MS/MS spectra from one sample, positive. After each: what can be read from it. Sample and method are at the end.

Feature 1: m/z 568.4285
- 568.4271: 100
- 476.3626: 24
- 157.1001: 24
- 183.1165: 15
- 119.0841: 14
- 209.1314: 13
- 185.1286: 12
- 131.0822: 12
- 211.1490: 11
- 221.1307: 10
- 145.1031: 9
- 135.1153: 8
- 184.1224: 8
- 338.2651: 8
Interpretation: No formula scored well. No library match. It comes off at 689 s.

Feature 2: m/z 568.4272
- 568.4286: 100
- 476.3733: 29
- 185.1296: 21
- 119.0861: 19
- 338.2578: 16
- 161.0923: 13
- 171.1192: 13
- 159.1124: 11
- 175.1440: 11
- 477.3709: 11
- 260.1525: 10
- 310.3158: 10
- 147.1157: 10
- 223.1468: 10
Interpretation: No formula scored well. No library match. It comes off at 691 s.

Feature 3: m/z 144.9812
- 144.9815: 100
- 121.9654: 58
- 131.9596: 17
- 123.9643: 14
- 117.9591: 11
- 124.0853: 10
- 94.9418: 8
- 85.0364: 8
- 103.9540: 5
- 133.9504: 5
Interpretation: Reads as inorganic or metal-containing ion. It comes off at 692 s.

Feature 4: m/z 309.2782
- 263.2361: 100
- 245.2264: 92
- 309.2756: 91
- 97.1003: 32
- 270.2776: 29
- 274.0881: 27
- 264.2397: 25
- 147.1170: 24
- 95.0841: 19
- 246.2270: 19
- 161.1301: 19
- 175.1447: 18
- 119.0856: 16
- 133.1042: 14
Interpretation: A weak lead: FA 18:2 ethyl ester, C20H36O2, [M+H]+. It comes off at 703 s.
Fragment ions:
- 309.2756 C20H37O2+ (precursor)
- 263.2361 C18H31O+
- 245.2264 C18H29+
- 147.1170 C11H15+
- 119.0856 C9H11+
- 97.1003 C7H13+
- 95.0841 C7H11+

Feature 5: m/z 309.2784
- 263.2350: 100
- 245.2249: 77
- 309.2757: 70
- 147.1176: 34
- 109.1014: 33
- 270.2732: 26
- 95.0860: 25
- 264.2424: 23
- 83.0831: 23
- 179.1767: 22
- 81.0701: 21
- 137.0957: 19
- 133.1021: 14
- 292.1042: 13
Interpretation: C20H37O2+; most likely C20H36O2 as [M+H]+. No structure assigned. It comes off at 704 s.
Fragment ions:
- 309.2757 C20H37O2+ (precursor)
- 263.2350 C18H31O+
- 245.2249 C18H29+
- 137.0957 C9H13O+
- 109.1014 C8H13+
- 95.0860 C7H11+
- 81.0701 C6H9+

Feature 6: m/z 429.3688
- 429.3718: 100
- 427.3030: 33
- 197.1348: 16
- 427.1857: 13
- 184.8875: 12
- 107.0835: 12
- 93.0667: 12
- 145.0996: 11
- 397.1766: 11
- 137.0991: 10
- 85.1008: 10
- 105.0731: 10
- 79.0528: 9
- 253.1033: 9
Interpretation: Ion formula probably C29H49O2+. A better scan would help confirm this. It comes off at 706 s.

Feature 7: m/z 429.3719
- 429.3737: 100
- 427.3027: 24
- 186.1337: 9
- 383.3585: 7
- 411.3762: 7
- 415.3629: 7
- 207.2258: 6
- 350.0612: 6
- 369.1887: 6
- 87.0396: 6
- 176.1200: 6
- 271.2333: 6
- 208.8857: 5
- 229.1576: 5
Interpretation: Ion formula probably C29H49O2+. It comes off at 707 s.

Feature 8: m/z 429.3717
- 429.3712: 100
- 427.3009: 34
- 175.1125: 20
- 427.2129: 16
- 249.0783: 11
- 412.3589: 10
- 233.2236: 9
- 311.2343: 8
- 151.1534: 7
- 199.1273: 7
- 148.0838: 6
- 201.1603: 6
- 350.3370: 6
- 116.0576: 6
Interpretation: Ion formula probably C29H49O2+. It comes off at 709 s.

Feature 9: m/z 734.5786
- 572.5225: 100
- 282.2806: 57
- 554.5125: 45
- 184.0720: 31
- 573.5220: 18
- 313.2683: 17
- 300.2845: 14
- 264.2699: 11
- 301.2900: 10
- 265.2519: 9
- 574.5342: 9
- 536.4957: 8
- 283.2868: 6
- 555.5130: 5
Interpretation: Precursor loses C6H10O5 to 572.5225, C6H12O6 to 554.5125. No formula scored well. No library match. It comes off at 709 s.

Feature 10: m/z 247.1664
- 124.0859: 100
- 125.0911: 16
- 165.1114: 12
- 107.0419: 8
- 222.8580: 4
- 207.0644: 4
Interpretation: Ion formula probably C12H19N6+. A better scan would help confirm this. It comes off at 711 s.
Fragment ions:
- 124.0859 C6H10N3+

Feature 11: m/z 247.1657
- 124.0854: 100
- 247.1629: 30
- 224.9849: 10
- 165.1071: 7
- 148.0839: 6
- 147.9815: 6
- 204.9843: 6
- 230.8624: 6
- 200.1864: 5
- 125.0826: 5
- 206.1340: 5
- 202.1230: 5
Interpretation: Ion formula probably C12H19N6+. A better scan would help confirm this. It comes off at 713 s.
Fragment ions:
- 247.1629 C12H19N6+ (precursor)
- 125.0826 C5H9N4+
- 124.0854 C6H10N3+

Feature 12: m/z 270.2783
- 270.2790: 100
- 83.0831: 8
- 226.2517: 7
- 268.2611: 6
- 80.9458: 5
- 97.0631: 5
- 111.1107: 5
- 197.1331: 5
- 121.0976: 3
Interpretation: C17H36NO+; most likely C17H35NO as [M+H]+. No structure assigned. It comes off at 714 s.

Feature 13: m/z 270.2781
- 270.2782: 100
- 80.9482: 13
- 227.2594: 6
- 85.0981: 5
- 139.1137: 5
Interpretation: Ion formula probably C17H36NO+. A better scan would help confirm this. It comes off at 715 s.

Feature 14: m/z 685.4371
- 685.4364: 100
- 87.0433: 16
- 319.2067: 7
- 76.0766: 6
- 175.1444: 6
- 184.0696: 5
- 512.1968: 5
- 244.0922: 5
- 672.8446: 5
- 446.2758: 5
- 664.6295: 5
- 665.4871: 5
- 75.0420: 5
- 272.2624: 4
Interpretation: No formula scored well. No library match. It comes off at 717 s.

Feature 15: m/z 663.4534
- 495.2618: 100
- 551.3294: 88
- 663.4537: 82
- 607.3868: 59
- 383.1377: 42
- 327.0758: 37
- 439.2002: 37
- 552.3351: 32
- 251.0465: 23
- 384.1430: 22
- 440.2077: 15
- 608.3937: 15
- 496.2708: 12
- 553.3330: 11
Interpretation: [M+H]+ of C42H63O4P; probably Tris(2,4-di-tert-butylphenyl)phosphate, CC(C)(C)c1ccc(OP(=O)(Oc2ccc(C(C)(C)C)cc2C(C)(C)C)Oc2ccc(C(C)(C)C)cc2C(C)(C)C)c(C(C)(C)C)c1 or a near isomer. It comes off at 720 s.
Possible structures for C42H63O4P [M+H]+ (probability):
- Tris(2,4-di-tert-butylphenyl)phosphate, CC(C)(C)c1ccc(OP(=O)(Oc2ccc(C(C)(C)C)cc2C(C)(C)C)Oc2ccc(C(C)(C)C)cc2C(C)(C)C)c(C(C)(C)C)c1 (0.31)
- something else (0.69)
Fragment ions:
- 663.4537 C42H64O4P+ (precursor)
- 608.3937 C38H57O4P+•
- 607.3868 C38H56O4P+
- 551.3294 C34H48O4P+
- 496.2708 C30H41O4P+•
- 495.2618 C30H40O4P+
- 440.2077 C26H33O4P+•
- 439.2002 C26H32O4P+
- 383.1377 C22H24O4P+
- 327.0758 C18H16O4P+

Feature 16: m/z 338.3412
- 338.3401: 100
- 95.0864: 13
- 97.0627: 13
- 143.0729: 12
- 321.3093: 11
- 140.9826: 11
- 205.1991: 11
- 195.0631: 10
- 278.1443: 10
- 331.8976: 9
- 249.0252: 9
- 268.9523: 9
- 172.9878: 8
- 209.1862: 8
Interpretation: Ion formula probably C22H44NO+. It comes off at 721 s.

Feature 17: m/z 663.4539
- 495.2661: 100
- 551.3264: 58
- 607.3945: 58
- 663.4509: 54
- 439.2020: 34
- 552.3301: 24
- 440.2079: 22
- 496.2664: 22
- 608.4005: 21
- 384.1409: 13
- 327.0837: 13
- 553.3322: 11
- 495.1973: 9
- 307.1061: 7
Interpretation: [M+H]+ of C42H63O4P; probably Tris(2,4-di-tert-butylphenyl)phosphate, CC(C)(C)c1ccc(OP(=O)(Oc2ccc(C(C)(C)C)cc2C(C)(C)C)Oc2ccc(C(C)(C)C)cc2C(C)(C)C)c(C(C)(C)C)c1 or a near isomer. Class: Organic phosphoric acids and derivatives. It comes off at 722 s.
Possible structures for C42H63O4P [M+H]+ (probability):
- Tris(2,4-di-tert-butylphenyl)phosphate, CC(C)(C)c1ccc(OP(=O)(Oc2ccc(C(C)(C)C)cc2C(C)(C)C)Oc2ccc(C(C)(C)C)cc2C(C)(C)C)c(C(C)(C)C)c1 (0.40)
- something else (0.60)
Fragment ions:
- 663.4509 C42H64O4P+ (precursor)
- 551.3264 C34H48O4P+
- 495.2661 C30H40O4P+
- 440.2079 C26H33O4P+•
- 439.2020 C26H32O4P+
- 307.1061 C16H20O4P+

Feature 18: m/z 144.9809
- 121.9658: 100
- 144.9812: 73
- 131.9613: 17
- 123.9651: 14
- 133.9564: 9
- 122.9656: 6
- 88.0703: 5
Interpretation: Reads as inorganic or metal-containing ion. It comes off at 724 s.

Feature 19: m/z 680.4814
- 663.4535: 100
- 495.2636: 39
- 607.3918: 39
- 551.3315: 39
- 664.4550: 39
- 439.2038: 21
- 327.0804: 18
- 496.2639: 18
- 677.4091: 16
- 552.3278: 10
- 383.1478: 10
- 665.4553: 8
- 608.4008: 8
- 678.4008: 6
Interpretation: Likely Tris(2,4-di-tert-butylphenyl)phosphate, CC(C)(C)c1ccc(OP(=O)(Oc2ccc(C(C)(C)C)cc2C(C)(C)C)Oc2ccc(C(C)(C)C)cc2C(C)(C)C)c(C(C)(C)C)c1 (C42H63O4P, [M+NH4]+). Class: Organic phosphoric acids and derivatives. A better scan would help confirm this. It comes off at 727 s.
Possible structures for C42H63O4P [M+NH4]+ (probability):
- Tris(2,4-di-tert-butylphenyl)phosphate, CC(C)(C)c1ccc(OP(=O)(Oc2ccc(C(C)(C)C)cc2C(C)(C)C)Oc2ccc(C(C)(C)C)cc2C(C)(C)C)c(C(C)(C)C)c1 (0.75)
- something else (0.25)
Fragment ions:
- 663.4535 C42H64O4P+
- 607.3918 C38H56O4P+
- 495.2636 C30H40O4P+
- 439.2038 C26H32O4P+

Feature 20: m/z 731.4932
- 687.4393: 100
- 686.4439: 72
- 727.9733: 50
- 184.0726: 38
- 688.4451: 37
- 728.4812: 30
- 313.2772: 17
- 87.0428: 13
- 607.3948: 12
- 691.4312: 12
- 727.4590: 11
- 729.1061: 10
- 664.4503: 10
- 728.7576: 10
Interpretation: No formula scored well. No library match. It comes off at 730 s.

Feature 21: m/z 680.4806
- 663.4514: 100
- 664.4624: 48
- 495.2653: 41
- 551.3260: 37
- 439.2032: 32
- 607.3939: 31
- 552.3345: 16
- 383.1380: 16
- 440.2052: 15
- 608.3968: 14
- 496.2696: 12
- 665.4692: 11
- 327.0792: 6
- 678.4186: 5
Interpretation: [M+NH4]+ of C42H63O4P; probably Tris(2,4-di-tert-butylphenyl)phosphate, CC(C)(C)c1ccc(OP(=O)(Oc2ccc(C(C)(C)C)cc2C(C)(C)C)Oc2ccc(C(C)(C)C)cc2C(C)(C)C)c(C(C)(C)C)c1 or a near isomer. Class: Organic phosphoric acids and derivatives. It comes off at 732 s.
Possible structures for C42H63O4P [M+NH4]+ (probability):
- Tris(2,4-di-tert-butylphenyl)phosphate, CC(C)(C)c1ccc(OP(=O)(Oc2ccc(C(C)(C)C)cc2C(C)(C)C)Oc2ccc(C(C)(C)C)cc2C(C)(C)C)c(C(C)(C)C)c1 (0.38)
- something else (0.62)
Fragment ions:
- 664.4624 C42H65O4P+•
- 663.4514 C42H64O4P+
- 552.3345 C34H49O4P+•
- 551.3260 C34H48O4P+
- 495.2653 C30H40O4P+
- 439.2032 C26H32O4P+
- 383.1380 C22H24O4P+

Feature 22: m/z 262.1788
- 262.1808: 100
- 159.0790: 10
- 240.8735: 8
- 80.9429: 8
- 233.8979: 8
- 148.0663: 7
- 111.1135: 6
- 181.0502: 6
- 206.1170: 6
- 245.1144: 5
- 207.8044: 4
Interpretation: Ion formula probably C16H24NO2+. A better scan would help confirm this. It comes off at 738 s.

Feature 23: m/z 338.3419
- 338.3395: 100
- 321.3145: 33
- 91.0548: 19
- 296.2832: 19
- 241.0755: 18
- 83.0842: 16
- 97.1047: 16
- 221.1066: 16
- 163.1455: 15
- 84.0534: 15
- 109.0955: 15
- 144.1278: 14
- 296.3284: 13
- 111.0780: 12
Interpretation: Ion formula probably C22H44NO+. It comes off at 739 s.

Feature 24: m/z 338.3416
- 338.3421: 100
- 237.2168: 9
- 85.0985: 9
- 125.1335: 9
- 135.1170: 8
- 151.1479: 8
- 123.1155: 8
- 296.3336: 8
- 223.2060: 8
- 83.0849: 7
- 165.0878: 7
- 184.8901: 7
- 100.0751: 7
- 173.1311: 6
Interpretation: Ion formula probably C22H44NO+. It comes off at 740 s.

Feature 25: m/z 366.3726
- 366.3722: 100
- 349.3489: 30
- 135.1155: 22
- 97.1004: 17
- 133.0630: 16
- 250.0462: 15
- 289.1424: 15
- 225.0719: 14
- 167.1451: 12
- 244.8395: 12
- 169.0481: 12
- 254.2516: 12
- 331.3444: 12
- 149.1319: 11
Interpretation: Ion formula probably C24H48NO+. It comes off at 742 s.

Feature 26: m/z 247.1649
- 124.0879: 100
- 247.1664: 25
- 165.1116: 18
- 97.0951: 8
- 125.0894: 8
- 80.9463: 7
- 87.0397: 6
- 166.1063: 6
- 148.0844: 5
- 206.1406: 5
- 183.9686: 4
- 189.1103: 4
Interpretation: The ion is C12H19N6+. A better scan would help confirm this. It comes off at 745 s.

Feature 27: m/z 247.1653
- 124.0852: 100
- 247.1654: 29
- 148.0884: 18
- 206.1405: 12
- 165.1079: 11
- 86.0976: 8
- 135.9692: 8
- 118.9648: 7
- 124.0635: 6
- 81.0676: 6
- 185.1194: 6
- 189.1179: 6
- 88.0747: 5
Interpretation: Ion formula probably C12H19N6+. A better scan would help confirm this. Much of the strong signal is not assigned to this ion. It comes off at 749 s.

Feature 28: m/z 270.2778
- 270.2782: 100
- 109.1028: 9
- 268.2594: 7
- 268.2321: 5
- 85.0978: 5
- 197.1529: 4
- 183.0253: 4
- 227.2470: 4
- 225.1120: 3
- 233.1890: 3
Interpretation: Ion formula probably C17H36NO+. A better scan would help confirm this. It comes off at 750 s.

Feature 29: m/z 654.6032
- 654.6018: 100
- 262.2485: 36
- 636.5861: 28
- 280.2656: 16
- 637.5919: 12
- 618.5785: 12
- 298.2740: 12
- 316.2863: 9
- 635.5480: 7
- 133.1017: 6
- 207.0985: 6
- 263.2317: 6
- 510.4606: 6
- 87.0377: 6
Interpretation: Ion formula probably C40H80NO5+. It comes off at 752 s.

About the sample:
Acquired on: maXis
Run type: pooled QC
Dataset: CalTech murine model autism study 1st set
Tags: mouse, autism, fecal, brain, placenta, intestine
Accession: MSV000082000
